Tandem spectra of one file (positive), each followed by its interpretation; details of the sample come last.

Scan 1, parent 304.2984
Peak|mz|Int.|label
1|84.078|6|
2|91.054|100|C7H7+
3|128.955|10|
4|175.038|6|
5|175.121|7|
6|182.993|6|
7|196.904|5|
8|212.238|60|C14H30N+ loss of C7H8
9|220.890|6|
10|304.301|29|precursor
Call: Likely Benzododecinium, CCCCCCCCCCCC[N+](C)(C)Cc1ccccc1 or a close isomer (C21H38N, [M]+). Likely class: Benzene and substituted derivatives. A better scan would help confirm this. tR 338 s.
Candidates for C21H38N [M]+, with the chance of each: Benzododecinium, CCCCCCCCCCCC[N+](C)(C)Cc1ccccc1 87% | other 13%

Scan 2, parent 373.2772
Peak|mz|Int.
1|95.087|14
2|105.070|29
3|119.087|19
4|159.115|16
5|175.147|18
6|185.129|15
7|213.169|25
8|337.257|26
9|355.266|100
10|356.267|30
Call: Precursor loses H2O to 355.266, 2 H2O to 337.257. Ranked ion formulas (unconfirmed): C21H41O3S+ (41% of fragment height). Under C21H41O3S+: main product ions: 355.266 C21H39O2S+, 337.257 C21H37OS+, 175.147 C13H19+, 105.070 C8H9+. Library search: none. tR 339 s.

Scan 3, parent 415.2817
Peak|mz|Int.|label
1|119.085|4|C9H11+
2|135.119|4|
3|147.117|4|C11H15+
4|175.147|3|C13H19+
5|215.178|3|
6|221.153|3|C14H21O2+
7|247.169|4|C16H23O2+
8|357.281|18|
9|358.280|5|
10|415.282|100|precursor
Call: The ion is C24H40NaO4+. Likely class: Steroids and steroid derivatives. tR 357 s.

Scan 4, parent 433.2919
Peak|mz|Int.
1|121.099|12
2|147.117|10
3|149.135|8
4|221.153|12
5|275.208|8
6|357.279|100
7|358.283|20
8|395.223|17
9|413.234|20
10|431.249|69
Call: Tentative composition C24H42NaO5+. This ion alone may not settle the call. tR 359 s.

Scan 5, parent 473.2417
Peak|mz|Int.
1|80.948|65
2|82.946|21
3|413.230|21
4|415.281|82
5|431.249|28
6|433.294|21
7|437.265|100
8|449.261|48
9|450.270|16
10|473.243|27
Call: Precursor loses HCl to 437.265. No formula scored well. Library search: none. tR 360 s.

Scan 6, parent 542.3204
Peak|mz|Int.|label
1|104.107|21|C5H14NO+
2|174.021|8|
3|200.952|12|
4|338.279|7|
5|437.261|13|
6|483.248|100|C23H41NaO7P+ loss of C3H9N
7|484.267|13|
8|485.267|9|
9|499.237|14|
10|517.250|17|
Call: Tentatively the lipid LPC 18:2 (C26H50NO7P, [M+Na]+). tR 362 s.

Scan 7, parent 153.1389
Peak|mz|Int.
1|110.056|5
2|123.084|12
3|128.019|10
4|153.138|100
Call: Tentative composition C9H17N2+. tR 368 s.

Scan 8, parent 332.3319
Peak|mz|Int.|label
1|86.102|6|
2|91.053|100|C7H7+
3|118.970|7|
4|176.972|6|
5|240.269|47|C16H34N+ loss of C7H8
6|241.272|16|
7|260.251|6|
8|287.138|9|
9|330.331|9|
10|332.333|70|
Call: Likely Benzyl-dimethyl-tetradecylammonium, CCCCCCCCCCCCCC[N+](C)(C)Cc1ccccc1 or a close isomer (C23H42N, [M]+). Likely class: Benzene and substituted derivatives. A better scan would help confirm this. tR 372 s.
Candidates for C23H42N [M]+, with the chance of each: Benzyl-dimethyl-tetradecylammonium, CCCCCCCCCCCCCC[N+](C)(C)Cc1ccccc1 35% | benzyl-dodecyl-methyl-propylazanium, CCCCCCCCCCCC[N+](C)(CCC)Cc1ccccc1 3% | other 62%

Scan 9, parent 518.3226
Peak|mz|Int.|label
1|104.106|34|
2|146.980|13|
3|147.986|11|
4|239.239|7|
5|313.274|25|C19H37O3+
6|314.277|12|
7|339.821|8|
8|459.249|100|C21H41NaO7P+ loss of C3H9N
9|460.252|29|
10|461.256|9|
Call: C24H50NNaO7P+; most likely C24H50NO7P as [M+Na]+. No structure assigned. Likely class: Glycerophospholipids. A better scan would help confirm this. tR 374 s.

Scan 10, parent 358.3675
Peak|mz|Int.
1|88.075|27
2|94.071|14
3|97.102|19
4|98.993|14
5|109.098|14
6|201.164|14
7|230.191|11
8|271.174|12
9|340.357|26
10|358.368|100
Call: Tentative composition C22H48NO2+. tR 376 s.

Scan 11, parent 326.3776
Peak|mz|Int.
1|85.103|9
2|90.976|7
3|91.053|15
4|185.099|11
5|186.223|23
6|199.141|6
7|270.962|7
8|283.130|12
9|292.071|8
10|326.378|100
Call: The ion is C22H48N+. A better scan would help confirm this. tR 381 s.

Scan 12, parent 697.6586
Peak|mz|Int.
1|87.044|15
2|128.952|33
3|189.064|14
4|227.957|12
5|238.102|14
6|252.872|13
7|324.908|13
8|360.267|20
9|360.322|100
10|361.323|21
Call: The ion is C44H86N2NaO2+. A better scan would help confirm this. Some main peaks are unassigned, so the spectrum may be mixed. tR 383 s.

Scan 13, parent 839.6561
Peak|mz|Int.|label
1|184.073|100|
2|226.948|58|
3|430.919|17|
4|654.611|24|
5|656.591|65|
6|657.595|37|
7|778.611|40|C44H86NNaO6P+ loss of C2H7NO
8|780.579|42|
9|837.682|28|
10|839.646|31|
Call: Tentative composition C46H93N2NaO7P+. tR 391 s.

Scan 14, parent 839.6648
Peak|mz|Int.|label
1|86.097|16|
2|184.074|100|
3|226.947|17|
4|654.614|23|
5|655.616|18|
6|656.594|54|
7|778.603|36|
8|779.608|28|C43H85N2NaO6P+ loss of C3H8O
9|780.591|40|C43H84NNaO7P+ loss of C3H9N
10|839.660|40|precursor
Call: Tentative composition C46H93N2NaO7P+. tR 392 s.

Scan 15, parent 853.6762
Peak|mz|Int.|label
1|90.977|22|
2|184.071|28|
3|200.955|31|
4|310.923|21|
5|378.923|26|
6|670.610|78|
7|671.610|33|
8|794.600|100|C44H86NNaO7P+ loss of C3H9N
9|795.598|30|C43H85N2NaO7P+ loss of C4H10
10|853.679|65|
Call: C47H95N2NaO7P+; most likely C47H95N2O7P as [M+Na]+. No structure assigned. tR 395 s.

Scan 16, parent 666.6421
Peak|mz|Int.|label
1|158.962|9|
2|226.955|14|
3|252.267|10|C17H34N+
4|264.268|100|C18H34N+
5|265.270|18|
6|282.280|36|C18H36NO+
7|346.788|10|
8|630.613|11|
9|663.428|13|
10|664.429|10|
Call: Likely the lipid Cer 42:1;O3 (C42H83NO4, [M+H]+). tR 402 s.

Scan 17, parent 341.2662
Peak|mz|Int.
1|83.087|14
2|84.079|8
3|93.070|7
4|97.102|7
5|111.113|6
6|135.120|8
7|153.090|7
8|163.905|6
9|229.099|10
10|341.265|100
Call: Small ions: 97.102 C7H13+, 93.070 C7H9+. No formula scored well. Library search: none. tR 404 s.

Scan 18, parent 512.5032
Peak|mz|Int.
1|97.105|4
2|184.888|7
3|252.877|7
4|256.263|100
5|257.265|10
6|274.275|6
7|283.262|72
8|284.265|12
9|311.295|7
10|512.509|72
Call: Ranked ion formulas (unconfirmed): C32H66NO3+ (47% of fragment height). Under C32H66NO3+: fragments: 311.295 C20H39O2+, 283.262 C18H35O2+, 274.275 C16H36NO2+, 256.263 C16H34NO+. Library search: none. tR 404 s.

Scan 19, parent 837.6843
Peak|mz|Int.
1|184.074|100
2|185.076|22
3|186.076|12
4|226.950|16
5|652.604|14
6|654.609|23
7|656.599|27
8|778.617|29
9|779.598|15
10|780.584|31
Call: Tentative composition C47H95N2NaO6P+. tR 409 s.

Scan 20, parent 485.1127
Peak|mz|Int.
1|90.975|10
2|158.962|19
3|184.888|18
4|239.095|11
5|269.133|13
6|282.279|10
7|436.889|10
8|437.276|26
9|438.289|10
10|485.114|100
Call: The ion is C23H21F3N2NaO3S+. This ion alone may not settle the call. tR 410 s.

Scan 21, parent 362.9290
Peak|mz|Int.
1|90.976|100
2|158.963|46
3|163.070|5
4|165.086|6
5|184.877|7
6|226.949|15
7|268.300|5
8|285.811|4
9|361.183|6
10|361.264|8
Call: Reads as salt cluster ion (C2H9O10SNa6+). tR 410 s.

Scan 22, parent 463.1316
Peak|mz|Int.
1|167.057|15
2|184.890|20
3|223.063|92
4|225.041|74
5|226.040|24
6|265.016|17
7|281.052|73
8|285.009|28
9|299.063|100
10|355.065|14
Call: No formula scored well. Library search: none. tR 410 s.

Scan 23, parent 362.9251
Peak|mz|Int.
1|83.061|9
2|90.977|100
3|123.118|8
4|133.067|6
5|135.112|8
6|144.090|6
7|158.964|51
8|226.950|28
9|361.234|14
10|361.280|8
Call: Likely inorganic or metal-containing ion. tR 411 s.

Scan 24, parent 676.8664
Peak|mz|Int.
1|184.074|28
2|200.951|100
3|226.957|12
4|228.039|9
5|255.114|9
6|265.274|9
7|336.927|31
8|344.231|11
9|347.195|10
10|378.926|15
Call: Likely inorganic or metal-containing ion. A better scan would help confirm this. tR 411 s.

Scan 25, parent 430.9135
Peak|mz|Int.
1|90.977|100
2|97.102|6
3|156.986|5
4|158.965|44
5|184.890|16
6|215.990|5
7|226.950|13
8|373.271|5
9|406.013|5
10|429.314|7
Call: Reads as salt cluster ion (C6H6O12Na7+). tR 412 s.

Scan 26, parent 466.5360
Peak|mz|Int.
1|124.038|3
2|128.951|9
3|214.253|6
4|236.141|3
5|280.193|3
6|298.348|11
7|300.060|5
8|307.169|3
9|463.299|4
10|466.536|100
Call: Tentative composition C32H68N+. tR 414 s.

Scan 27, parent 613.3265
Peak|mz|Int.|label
1|83.060|100|C4H7N2+
2|158.964|5|
3|190.902|6|
4|256.044|5|
5|265.171|6|C18H21N2+
6|265.272|11|
7|270.973|5|
8|283.270|7|
9|394.910|5|
10|571.485|7|
Call: Tentative composition C34H37N12+. tR 416 s.

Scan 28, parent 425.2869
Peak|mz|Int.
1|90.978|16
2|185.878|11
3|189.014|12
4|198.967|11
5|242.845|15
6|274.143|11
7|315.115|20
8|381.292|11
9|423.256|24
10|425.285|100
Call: Tentative composition C22H42NaO6+. A better scan would help confirm this. tR 418 s.

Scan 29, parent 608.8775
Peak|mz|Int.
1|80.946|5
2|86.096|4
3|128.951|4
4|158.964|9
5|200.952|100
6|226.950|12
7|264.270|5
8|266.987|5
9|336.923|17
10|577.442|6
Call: Likely inorganic or metal-containing ion. A better scan would help confirm this. tR 419 s.

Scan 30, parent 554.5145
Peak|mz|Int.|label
1|90.978|4|
2|158.962|6|
3|216.921|4|
4|252.269|19|C17H34N+
5|264.269|100|C18H34N+
6|265.273|21|
7|282.276|9|
8|311.303|5|
9|506.498|3|
10|551.631|4|
Call: Tentatively the lipid Cer 34:1;O3 (C34H67NO4, [M+H]+). A better scan would help confirm this. tR 420 s.

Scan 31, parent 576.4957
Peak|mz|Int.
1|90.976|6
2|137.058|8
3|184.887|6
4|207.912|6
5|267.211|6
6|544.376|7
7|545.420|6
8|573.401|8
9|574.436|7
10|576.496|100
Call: Tentative composition C34H67NNaO4+. This ion alone may not settle the call. tR 420 s.

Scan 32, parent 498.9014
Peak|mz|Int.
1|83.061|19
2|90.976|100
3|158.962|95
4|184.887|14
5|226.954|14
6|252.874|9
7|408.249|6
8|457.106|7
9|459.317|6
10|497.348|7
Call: Likely inorganic or metal-containing ion. tR 420 s.

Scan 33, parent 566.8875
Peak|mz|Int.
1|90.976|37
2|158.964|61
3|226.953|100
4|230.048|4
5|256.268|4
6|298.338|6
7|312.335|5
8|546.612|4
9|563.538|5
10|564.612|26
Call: Likely inorganic or metal-containing ion. tR 421 s.

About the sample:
Organism: Cutibacterium acnes
Mass spectrometer: maXis
Sample: extract: methanol; material: bacterial culture; time: 72 h anaerobic incubation; medium: fecal culture medium with bile salts; method: polar C18 reverse phase, positive ESI, maXis Q-ToF; strain: Propionibacterium acnes HL063PA2
Data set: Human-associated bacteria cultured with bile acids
